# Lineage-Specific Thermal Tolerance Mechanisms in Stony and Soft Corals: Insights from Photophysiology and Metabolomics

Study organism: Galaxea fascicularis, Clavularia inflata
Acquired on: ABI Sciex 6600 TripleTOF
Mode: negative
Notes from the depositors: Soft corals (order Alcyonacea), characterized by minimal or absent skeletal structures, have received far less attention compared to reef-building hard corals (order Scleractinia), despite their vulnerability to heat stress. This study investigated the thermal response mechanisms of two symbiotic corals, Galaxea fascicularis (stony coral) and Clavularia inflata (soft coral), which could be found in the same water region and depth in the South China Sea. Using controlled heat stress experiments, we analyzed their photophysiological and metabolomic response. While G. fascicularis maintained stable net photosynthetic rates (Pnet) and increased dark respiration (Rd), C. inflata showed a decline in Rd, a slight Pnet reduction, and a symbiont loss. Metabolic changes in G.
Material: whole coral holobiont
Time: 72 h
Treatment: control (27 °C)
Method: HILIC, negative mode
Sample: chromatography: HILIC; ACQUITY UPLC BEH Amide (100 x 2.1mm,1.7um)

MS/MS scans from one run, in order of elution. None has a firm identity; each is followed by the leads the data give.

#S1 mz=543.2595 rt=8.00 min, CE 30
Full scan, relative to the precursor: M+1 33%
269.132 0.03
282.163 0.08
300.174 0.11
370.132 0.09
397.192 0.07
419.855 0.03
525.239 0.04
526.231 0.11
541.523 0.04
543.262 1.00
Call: Mass differences fit NH3 to 526.231. Ranked ion formulas (unconfirmed): C28H39N4O5S-, score 0.21. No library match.

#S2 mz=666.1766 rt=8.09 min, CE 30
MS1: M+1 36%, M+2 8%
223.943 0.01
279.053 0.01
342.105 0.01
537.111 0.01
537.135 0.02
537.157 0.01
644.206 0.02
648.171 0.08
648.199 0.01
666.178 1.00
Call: Mass differences fit H2O to 648.171, C5H7NO3 to 537.135. No confident formula. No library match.

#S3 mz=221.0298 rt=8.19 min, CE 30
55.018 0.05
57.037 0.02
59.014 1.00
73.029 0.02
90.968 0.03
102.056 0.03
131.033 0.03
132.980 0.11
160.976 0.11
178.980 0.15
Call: By mass alone: 59.014 C2H3O2-. No confident formula. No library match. The spectrum may be mixed.

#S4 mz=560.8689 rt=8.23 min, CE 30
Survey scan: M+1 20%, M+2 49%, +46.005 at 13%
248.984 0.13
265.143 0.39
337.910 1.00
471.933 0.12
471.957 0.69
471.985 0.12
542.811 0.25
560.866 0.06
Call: Reads as inorganic or metal-containing ion. (p = 0.80)

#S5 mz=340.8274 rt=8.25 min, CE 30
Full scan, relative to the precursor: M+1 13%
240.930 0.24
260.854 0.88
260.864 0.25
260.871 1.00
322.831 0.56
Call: Mass differences fit SO3 to 260.871, HPO3 to 260.864. No confident formula. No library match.

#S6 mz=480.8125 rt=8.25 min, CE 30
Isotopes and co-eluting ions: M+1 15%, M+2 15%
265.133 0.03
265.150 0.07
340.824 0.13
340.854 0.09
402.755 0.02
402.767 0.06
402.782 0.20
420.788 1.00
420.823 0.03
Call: Reads as inorganic or metal-containing ion. (p = 0.80)

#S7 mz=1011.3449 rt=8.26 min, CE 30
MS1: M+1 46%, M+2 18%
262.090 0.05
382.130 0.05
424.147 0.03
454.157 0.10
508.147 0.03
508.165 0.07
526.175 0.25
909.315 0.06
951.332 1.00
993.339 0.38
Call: Mass differences fit H2O to 993.339, C2H4O2 to 951.332. No confident formula. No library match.

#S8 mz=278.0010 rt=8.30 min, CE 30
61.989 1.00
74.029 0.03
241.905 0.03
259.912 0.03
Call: Ranked ion formulas (unconfirmed): C8H3F3N3O5-, score 0.12. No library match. The spectrum may be mixed.

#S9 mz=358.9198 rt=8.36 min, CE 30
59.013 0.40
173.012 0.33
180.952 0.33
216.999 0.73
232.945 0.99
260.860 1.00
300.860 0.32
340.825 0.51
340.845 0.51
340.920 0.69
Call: By mass alone: 59.013 C2H3O2-. No confident formula. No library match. The spectrum may be mixed.

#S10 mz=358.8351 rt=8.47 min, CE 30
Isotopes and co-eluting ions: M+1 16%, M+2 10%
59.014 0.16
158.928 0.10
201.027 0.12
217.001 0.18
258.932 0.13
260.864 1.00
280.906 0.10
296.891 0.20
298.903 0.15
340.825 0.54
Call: Reads as inorganic or metal-containing ion. (p = 0.80)

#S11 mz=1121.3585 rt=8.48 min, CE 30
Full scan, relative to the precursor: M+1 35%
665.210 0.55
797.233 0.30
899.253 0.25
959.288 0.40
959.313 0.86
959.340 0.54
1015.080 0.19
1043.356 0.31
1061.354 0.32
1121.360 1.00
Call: Mass differences fit C6H10O5 to 959.313. No confident formula. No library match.

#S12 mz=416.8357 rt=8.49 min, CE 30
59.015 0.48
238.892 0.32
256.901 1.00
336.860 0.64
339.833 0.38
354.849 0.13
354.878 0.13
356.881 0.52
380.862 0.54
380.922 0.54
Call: Mass differences fit HCl to 380.862. By mass alone: 59.015 C2H3O2-. No confident formula. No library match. The spectrum may be mixed.

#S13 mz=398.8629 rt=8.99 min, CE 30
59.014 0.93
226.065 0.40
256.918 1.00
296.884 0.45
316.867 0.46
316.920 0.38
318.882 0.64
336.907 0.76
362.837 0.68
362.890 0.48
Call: Mass differences fit HCl to 362.890. By mass alone: 59.014 C2H3O2-. No confident formula. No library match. The spectrum may be mixed.

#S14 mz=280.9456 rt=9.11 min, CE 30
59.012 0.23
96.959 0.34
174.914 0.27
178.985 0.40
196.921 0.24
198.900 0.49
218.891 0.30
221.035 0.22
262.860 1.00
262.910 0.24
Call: By mass alone: 59.012 C2H3O2-. No confident formula. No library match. The spectrum may be mixed.

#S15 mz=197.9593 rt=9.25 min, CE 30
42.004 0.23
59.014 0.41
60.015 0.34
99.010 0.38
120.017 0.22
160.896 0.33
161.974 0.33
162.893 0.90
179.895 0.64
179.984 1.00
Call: No confident formula. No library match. The spectrum may be mixed.
